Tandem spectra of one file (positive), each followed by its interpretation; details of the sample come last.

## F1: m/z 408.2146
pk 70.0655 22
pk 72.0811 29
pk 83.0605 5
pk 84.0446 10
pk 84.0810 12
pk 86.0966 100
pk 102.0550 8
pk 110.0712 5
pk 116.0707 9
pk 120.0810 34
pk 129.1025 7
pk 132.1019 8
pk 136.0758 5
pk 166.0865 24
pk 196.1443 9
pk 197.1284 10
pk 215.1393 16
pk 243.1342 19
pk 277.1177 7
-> Tentatively Leu-Glu-Phe, CC(C)CC(N)C(=O)NC(CCC(=O)O)C(=O)NC(Cc1ccccc1)C(=O)O or a related isomer (C20H29N3O6, [M+H]+). (p = 0.52). It comes off at 2.5 min.
Peak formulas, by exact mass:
  70.0655 C4H8N+
  72.0811 C4H10N+
  83.0605 C4H7N2+
  84.0446 C4H6NO+
  84.0810 C5H10N+
  86.0966 C5H12N+
  102.0550 C4H8NO2+
  110.0712 C5H8N3+
  116.0707 C5H10NO2+
  120.0810 C8H10N+
  129.1025 C6H13N2O+
  132.1019 C6H14NO2+
  136.0758 C8H10NO+
  166.0865 C9H12NO2+
  196.1443 C10H18N3O+
  197.1284 C10H17N2O2+
  215.1393 C10H19N2O3+
  243.1342 C11H19N2O4+
  277.1177 C14H17N2O4+

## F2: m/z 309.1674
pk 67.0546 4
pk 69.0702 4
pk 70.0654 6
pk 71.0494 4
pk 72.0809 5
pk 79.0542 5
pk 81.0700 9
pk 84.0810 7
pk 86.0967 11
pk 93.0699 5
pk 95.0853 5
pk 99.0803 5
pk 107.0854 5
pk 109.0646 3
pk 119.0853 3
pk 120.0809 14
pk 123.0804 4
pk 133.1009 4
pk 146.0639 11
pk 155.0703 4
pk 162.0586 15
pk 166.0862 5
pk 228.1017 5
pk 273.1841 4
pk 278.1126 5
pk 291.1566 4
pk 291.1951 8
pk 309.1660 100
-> Losses from the precursor: H2O to 291.1566. Low-mass fragments fit 133.1009 C10H13+, 120.0809 C8H10N+, 119.0853 C9H11+, 107.0854 C8H11+, 95.0853 C7H11+, 93.0699 C7H9+, 86.0967 C5H12N+, 84.0810 C5H10N+, 81.0700 C6H9+, 79.0542 C6H7+, 72.0809 C4H10N+, 70.0654 C4H8N+, 69.0702 C5H9+, 67.0546 C5H7+. Often a marker: 120.0809 (phenylalanine immonium), 86.0967 (leucine or isoleucine immonium), 84.0810 (lysine or pipecolate immonium); isomers are possible. Tentative formulas, best first: C13H29N2O2S2+ (score 0.40, explains 90%). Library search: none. It comes off at 2.5 min.

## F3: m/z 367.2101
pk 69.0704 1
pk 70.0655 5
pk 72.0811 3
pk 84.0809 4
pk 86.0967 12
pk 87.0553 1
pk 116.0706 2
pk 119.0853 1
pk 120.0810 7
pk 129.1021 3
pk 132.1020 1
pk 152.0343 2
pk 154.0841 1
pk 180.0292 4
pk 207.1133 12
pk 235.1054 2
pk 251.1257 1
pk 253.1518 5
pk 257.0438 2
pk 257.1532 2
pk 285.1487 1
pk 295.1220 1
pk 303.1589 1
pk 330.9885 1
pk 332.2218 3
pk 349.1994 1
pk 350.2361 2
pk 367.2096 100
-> Low-mass fragments fit 120.0810 C8H10N+, 119.0853 C9H11+, 116.0706 C5H10NO2+, 87.0553 C3H7N2O+, 86.0967 C5H12N+, 84.0809 C5H10N+, 72.0811 C4H10N+, 70.0655 C4H8N+, 69.0704 C5H9+. Often a marker: 120.0810 (phenylalanine immonium), 86.0967 (leucine or isoleucine immonium), 84.0809 (lysine or pipecolate immonium); isomers are possible. No confident formula. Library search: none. It comes off at 2.5 min.

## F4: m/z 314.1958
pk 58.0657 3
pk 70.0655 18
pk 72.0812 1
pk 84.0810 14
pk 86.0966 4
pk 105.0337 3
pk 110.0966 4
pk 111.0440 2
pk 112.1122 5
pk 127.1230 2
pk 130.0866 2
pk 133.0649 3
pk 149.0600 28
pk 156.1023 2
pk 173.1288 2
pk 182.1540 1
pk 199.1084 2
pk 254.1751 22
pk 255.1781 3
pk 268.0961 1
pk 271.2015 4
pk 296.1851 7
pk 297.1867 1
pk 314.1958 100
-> Ion formula probably C16H28NO5+. This spectrum alone may not be enough to confirm it. (p = 0.63). It comes off at 2.6 min.
Peak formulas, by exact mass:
  105.0337 C7H5O+
  111.0440 C6H7O2+
  133.0649 C9H9O+
  149.0600 C9H9O2+
  156.1023 C8H14NO2+
  182.1540 C11H20NO+
  254.1751 C14H24NO3+ (loss of C2H4O2)
  296.1851 C16H26NO4+ (loss of H2O)
  314.1958 C16H28NO5+ (precursor)

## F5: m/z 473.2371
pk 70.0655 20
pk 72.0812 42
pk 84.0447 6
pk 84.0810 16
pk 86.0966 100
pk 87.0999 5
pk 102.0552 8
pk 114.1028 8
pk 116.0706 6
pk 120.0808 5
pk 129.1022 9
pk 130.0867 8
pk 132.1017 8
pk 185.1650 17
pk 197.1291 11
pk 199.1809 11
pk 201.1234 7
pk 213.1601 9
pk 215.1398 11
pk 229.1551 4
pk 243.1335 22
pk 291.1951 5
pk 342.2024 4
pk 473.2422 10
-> C24H33N4O6+; most likely C24H32N4O6 as [M+H]+. No structure assigned. This scan alone may not settle the call. (p = 0.82). It comes off at 2.6 min.
Peak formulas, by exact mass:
  70.0655 C4H8N+
  72.0812 C4H10N+
  84.0447 C4H6NO+
  84.0810 C5H10N+
  86.0966 C5H12N+
  102.0552 C4H8NO2+
  114.1028 C5H12N3+
  116.0706 C5H10NO2+
  120.0808 C8H10N+
  129.1022 C6H13N2O+
  130.0867 C6H12NO2+
  132.1017 C6H14NO2+
  185.1650 C10H21N2O+
  197.1291 C10H17N2O2+
  199.1809 C11H23N2O+
  201.1234 C9H17N2O3+
  213.1601 C11H21N2O2+
  215.1398 C10H19N2O3+
  229.1551 C11H21N2O3+
  243.1335 C11H19N2O4+
  291.1951 C18H27O3+
  342.2024 C16H28N3O5+
  473.2422 C24H33N4O6+ (precursor)

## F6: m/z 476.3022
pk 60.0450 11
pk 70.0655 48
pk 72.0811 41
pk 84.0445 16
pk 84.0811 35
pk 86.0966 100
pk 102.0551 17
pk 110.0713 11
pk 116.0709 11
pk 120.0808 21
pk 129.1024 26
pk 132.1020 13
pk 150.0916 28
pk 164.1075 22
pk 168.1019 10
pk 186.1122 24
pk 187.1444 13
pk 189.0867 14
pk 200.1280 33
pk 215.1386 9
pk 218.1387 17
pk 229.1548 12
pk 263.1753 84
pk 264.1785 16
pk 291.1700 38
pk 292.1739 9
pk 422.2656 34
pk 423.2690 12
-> Low-mass fragments fit 120.0808 C8H10N+, 116.0709 C5H10NO2+, 102.0551 C4H8NO2+, 86.0966 C5H12N+, 84.0811 C5H10N+, 84.0445 C4H6NO+, 72.0811 C4H10N+, 70.0655 C4H8N+, 60.0450 C2H6NO+. Often a marker: 120.0808 (phenylalanine immonium), 86.0966 (leucine or isoleucine immonium), 84.0811 (lysine or pipecolate immonium); isomers are possible. No confident formula. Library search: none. It comes off at 2.5 min.

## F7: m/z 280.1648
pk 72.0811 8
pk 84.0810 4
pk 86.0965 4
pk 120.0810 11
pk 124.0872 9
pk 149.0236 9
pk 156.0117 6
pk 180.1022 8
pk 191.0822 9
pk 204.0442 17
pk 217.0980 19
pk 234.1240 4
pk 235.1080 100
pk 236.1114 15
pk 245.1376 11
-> Ion formula probably C14H22N3O3+. (p = 0.70). It comes off at 2.5 min.
Peak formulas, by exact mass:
  72.0811 C4H10N+
  84.0810 C5H10N+
  86.0965 C5H12N+
  120.0810 C8H10N+
  124.0872 C6H10N3+
  149.0236 C8H5O3+
  180.1022 C10H14NO2+
  191.0822 C10H11N2O2+ (loss of C4H11NO)
  217.0980 C12H13N2O2+ (loss of C2H9NO)
  234.1240 C12H16N3O2+ (loss of C2H6O)
  235.1080 C12H15N2O3+ (loss of C2H7N)

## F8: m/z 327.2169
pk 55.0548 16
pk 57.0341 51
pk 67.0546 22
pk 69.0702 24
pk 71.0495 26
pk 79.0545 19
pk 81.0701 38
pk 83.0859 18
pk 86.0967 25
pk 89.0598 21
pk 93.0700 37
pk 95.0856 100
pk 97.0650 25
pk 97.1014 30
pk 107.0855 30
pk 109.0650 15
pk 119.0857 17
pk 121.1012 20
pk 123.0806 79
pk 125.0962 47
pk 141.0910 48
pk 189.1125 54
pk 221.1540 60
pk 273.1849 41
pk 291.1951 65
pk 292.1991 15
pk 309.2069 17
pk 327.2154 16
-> Losses from the precursor: H2O to 309.2069, 2 H2O to 291.1951, 3 H2O to 273.1849. Low-mass fragments fit 121.1012 C9H13+, 119.0857 C9H11+, 107.0855 C8H11+, 97.1014 C7H13+, 95.0856 C7H11+, 93.0700 C7H9+, 89.0598 C4H9O2+, 86.0967 C5H12N+, 83.0859 C6H11+, 81.0701 C6H9+, 79.0545 C6H7+, 69.0702 C5H9+, 67.0546 C5H7+, 57.0341 C3H5O+, 55.0548 C4H7+. Often a marker: 89.0598 (polyethylene glycol unit), 86.0967 (leucine or isoleucine immonium); isomers are possible. No confident formula. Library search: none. It comes off at 2.6 min.

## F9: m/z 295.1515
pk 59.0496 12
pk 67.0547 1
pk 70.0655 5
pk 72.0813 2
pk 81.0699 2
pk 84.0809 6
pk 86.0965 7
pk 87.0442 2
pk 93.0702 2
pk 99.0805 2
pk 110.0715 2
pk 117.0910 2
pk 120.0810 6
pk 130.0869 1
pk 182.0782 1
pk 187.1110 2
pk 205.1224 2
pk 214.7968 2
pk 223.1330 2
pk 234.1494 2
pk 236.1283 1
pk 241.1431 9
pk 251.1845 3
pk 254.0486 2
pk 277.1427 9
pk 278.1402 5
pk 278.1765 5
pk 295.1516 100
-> Low-mass fragments fit 130.0869 C6H12NO2+, 120.0810 C8H10N+, 93.0702 C7H9+, 87.0442 C4H7O2+, 86.0965 C5H12N+, 84.0809 C5H10N+, 81.0699 C6H9+, 72.0813 C4H10N+, 70.0655 C4H8N+, 67.0547 C5H7+, 59.0496 C3H7O+. Often a marker: 120.0810 (phenylalanine immonium), 86.0965 (leucine or isoleucine immonium), 84.0809 (lysine or pipecolate immonium); isomers are possible. No confident formula. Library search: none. It comes off at 2.6 min.

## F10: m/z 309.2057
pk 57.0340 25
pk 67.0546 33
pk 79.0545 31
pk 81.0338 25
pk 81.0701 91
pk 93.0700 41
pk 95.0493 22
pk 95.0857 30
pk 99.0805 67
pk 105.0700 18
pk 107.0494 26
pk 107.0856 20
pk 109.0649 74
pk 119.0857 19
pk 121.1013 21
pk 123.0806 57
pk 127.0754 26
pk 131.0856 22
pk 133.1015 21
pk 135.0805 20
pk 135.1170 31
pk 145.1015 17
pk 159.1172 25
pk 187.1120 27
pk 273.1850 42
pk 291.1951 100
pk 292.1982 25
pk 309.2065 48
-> Losses from the precursor: H2O to 291.1951, 2 H2O to 273.1850. Low-mass fragments fit 159.1172 C12H15+, 145.1015 C11H13+, 135.1170 C10H15+, 133.1015 C10H13+, 131.0856 C10H11+, 121.1013 C9H13+, 119.0857 C9H11+, 107.0856 C8H11+, 105.0700 C8H9+, 95.0857 C7H11+, 93.0700 C7H9+, 81.0701 C6H9+, 79.0545 C6H7+, 67.0546 C5H7+, 57.0340 C3H5O+. No confident formula. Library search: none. It comes off at 2.6 min.

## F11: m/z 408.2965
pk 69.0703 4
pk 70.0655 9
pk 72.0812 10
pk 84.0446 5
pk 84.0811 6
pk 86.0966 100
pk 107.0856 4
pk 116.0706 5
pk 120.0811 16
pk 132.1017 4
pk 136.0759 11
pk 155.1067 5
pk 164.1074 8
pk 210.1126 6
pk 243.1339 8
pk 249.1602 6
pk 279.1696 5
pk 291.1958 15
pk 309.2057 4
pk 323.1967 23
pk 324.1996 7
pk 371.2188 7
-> Low-mass fragments fit 120.0811 C8H10N+, 86.0966 C5H12N+, 84.0811 C5H10N+, 72.0812 C4H10N+, 70.0655 C4H8N+. Often a marker: 120.0811 (phenylalanine immonium), 86.0966 (leucine or isoleucine immonium); isomers are possible. Tentative formulas, best first: C20H42NO7+ (score 0.24, explains 76%). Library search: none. It comes off at 2.6 min.

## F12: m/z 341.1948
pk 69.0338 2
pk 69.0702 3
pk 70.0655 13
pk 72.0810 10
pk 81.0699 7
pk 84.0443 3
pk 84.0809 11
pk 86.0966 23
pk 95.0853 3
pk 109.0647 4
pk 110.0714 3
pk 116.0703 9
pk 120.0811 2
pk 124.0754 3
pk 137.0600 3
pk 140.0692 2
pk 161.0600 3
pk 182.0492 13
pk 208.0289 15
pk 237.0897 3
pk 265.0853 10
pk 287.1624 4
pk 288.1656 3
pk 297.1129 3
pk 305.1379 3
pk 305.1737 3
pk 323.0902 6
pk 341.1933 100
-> Losses from the precursor: 2 H2O to 305.1737, 3 H2O to 287.1624. Low-mass fragments fit 120.0811 C8H10N+, 116.0703 C5H10NO2+, 95.0853 C7H11+, 86.0966 C5H12N+, 84.0809 C5H10N+, 84.0443 C4H6NO+, 81.0699 C6H9+, 72.0810 C4H10N+, 70.0655 C4H8N+, 69.0702 C5H9+. Often a marker: 86.0966 (leucine or isoleucine immonium), 84.0809 (lysine or pipecolate immonium), 70.0655 (proline immonium); isomers are possible. No confident formula. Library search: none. It comes off at 2.6 min.

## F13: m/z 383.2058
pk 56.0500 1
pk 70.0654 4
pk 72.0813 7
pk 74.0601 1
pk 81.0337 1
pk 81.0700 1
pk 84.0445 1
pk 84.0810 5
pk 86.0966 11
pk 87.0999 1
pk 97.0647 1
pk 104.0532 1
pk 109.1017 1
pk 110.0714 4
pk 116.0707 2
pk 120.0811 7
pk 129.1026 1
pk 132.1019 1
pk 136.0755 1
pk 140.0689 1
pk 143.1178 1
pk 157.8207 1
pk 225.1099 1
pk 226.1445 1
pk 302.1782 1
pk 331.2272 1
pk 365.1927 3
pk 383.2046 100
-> Low-mass fragments fit 120.0811 C8H10N+, 116.0707 C5H10NO2+, 109.1017 C8H13+, 86.0966 C5H12N+, 84.0810 C5H10N+, 84.0445 C4H6NO+, 81.0700 C6H9+, 74.0601 C3H8NO+, 72.0813 C4H10N+, 70.0654 C4H8N+, 56.0500 C3H6N+. Often a marker: 120.0811 (phenylalanine immonium), 86.0966 (leucine or isoleucine immonium), 84.0810 (lysine or pipecolate immonium); isomers are possible. Tentative formulas, best first: C14H32N4O6P+ (score 0.40, explains 88%). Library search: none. It comes off at 2.5 min.

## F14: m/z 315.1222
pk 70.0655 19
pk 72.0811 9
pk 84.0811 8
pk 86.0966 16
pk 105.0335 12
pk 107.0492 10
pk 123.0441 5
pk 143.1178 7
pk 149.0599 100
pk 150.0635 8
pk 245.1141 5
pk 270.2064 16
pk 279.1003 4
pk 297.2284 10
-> Low-mass fragments fit 86.0966 C5H12N+, 84.0811 C5H10N+, 72.0811 C4H10N+, 70.0655 C4H8N+. Often a marker: 86.0966 (leucine or isoleucine immonium), 70.0655 (proline immonium); isomers are possible. No confident formula. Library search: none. It comes off at 2.5 min.

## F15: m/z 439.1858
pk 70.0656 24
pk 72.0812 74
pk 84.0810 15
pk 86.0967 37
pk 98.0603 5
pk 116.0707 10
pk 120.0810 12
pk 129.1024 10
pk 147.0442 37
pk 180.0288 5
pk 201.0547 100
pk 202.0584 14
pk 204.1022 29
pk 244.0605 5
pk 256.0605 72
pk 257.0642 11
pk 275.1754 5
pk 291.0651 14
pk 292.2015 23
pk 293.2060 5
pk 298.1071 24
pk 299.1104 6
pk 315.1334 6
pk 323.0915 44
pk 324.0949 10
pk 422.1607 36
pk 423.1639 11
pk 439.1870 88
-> C24H27N2O6+; most likely C24H26N2O6 as [M+H]+. No structure assigned. (p = 0.84). It comes off at 2.5 min.
Peak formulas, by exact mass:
  70.0656 C4H8N+
  72.0812 C4H10N+
  84.0810 C5H10N+
  86.0967 C5H12N+
  98.0603 C5H8NO+
  116.0707 C5H10NO2+
  120.0810 C8H10N+
  129.1024 C6H13N2O+
  147.0442 C9H7O2+
  180.0288 C8H6NO4+
  201.0547 C12H9O3+
  204.1022 C12H14NO2+
  244.0605 C13H10NO4+
  256.0605 C14H10NO4+
  275.1754 C16H23N2O2+
  291.0651 C18H11O4+
  298.1071 C17H16NO4+
  315.1334 C17H19N2O4+
  323.0915 C19H15O5+
  422.1607 C24H24NO6+ (loss of NH3)
  439.1870 C24H27N2O6+ (precursor)

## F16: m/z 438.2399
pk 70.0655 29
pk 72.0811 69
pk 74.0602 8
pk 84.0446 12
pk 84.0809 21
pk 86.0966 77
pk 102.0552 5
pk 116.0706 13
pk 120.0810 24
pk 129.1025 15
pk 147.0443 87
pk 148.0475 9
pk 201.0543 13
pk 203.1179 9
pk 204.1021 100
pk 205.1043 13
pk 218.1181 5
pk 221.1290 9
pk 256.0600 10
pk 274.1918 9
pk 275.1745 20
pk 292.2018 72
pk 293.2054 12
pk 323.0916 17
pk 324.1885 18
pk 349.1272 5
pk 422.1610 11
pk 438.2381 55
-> Tentatively Dicoumaroyl Spermidine, O=C(C=Cc1ccc(O)cc1)NCCCCNCCCNC(=O)C=Cc1ccc(O)cc1 (C25H31N3O4, [M+H]+). (p = 0.65). It comes off at 2.5 min.
Chance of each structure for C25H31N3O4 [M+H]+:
  0.65 Dicoumaroyl Spermidine, O=C(C=Cc1ccc(O)cc1)NCCCCNCCCNC(=O)C=Cc1ccc(O)cc1
  0.05 O=C1CC(c2ccc(O)cc2)NCCCN(C(=O)C=Cc2ccc(O)cc2)CCCCN1
  0.03 NCCCNCCCCN(C(=O)C=Cc1ccc(O)cc1)C(=O)C=Cc1ccc(O)cc1
  0.27 other
Peak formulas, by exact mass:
  70.0655 C4H8N+
  72.0811 C4H10N+
  74.0602 C3H8NO+
  84.0446 C4H6NO+
  84.0809 C5H10N+
  86.0966 C5H12N+
  102.0552 C4H8NO2+
  116.0706 C5H10NO2+
  120.0810 C8H10N+
  129.1025 C6H13N2O+
  147.0443 C9H7O2+
  201.0543 C12H9O3+
  203.1179 C12H15N2O+
  204.1021 C12H14NO2+
  218.1181 C13H16NO2+
  221.1290 C12H17N2O2+
  256.0600 C14H10NO4+
  274.1918 C16H24N3O+
  275.1745 C16H23N2O2+
  292.2018 C16H26N3O2+
  438.2381 C25H32N3O4+ (precursor)

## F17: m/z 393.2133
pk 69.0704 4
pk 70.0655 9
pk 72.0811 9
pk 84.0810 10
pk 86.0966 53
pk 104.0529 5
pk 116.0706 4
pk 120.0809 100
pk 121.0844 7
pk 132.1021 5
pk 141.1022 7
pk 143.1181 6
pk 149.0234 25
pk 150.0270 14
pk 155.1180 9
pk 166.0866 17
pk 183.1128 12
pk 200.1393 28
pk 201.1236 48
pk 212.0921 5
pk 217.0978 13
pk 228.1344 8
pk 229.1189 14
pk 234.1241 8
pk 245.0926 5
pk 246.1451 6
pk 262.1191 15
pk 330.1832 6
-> Tentatively Asn-Ile-Phe, CCC(C)C(NC(=O)C(N)CC(N)=O)C(=O)NC(Cc1ccccc1)C(=O)O or a related isomer (C19H28N4O5, [M+H]+). Class: Polypeptides. (p = 0.51). It comes off at 2.5 min.
Peak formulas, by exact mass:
  69.0704 C5H9+
  70.0655 C4H8N+
  72.0811 C4H10N+
  84.0810 C5H10N+
  86.0966 C5H12N+
  116.0706 C5H10NO2+
  120.0809 C8H10N+
  132.1021 C6H14NO2+
  141.1022 C7H13N2O+
  143.1181 C7H15N2O+
  149.0234 C8H5O3+
  155.1180 C8H15N2O+
  166.0866 C9H12NO2+
  183.1128 C9H15N2O2+
  200.1393 C9H18N3O2+
  201.1236 C9H17N2O3+
  212.0921 C10H14NO4+
  217.0978 C12H13N2O2+
  228.1344 C10H18N3O3+
  229.1189 C10H17N2O4+
  234.1241 C12H16N3O2+
  245.0926 C13H13N2O3+
  246.1451 C10H20N3O4+
  262.1191 C13H16N3O3+
  330.1832 C18H24N3O3+ (loss of CH5NO2)

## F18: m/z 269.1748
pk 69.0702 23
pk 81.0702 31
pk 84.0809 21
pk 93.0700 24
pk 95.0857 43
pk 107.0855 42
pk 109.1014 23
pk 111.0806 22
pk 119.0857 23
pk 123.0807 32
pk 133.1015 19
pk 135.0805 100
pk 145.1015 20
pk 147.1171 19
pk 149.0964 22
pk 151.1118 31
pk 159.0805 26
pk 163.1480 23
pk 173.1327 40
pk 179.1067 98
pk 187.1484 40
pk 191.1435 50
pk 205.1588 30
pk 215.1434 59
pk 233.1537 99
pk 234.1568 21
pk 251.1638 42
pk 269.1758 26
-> Losses from the precursor: H2O to 251.1638, 2 H2O to 233.1537, 3 H2O to 215.1434, CH2O2 + H2O to 205.1588. Low-mass fragments fit 163.1480 C12H19+, 147.1171 C11H15+, 133.1015 C10H13+, 119.0857 C9H11+, 109.1014 C8H13+, 107.0855 C8H11+, 95.0857 C7H11+, 93.0700 C7H9+, 84.0809 C5H10N+, 81.0702 C6H9+, 69.0702 C5H9+. Often a marker: 84.0809 (lysine or pipecolate immonium); isomers are possible. No confident formula. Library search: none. It comes off at 2.5 min.

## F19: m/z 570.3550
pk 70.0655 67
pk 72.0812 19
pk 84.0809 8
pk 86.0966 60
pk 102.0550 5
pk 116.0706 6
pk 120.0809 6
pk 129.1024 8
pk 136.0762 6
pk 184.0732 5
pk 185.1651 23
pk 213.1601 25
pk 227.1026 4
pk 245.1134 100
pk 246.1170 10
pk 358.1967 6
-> Ion formula probably C30H53NO7P+. This spectrum alone may not be enough to confirm it. It comes off at 2.5 min.

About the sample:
Species: Mus musculus
MS platform: Q Exactive
Strain: C57BL/6N
Material: feces
Method: C18 UHPLC, Q Exactive, positive mode
Study: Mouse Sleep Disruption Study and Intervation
Keywords: Sleep Disruption
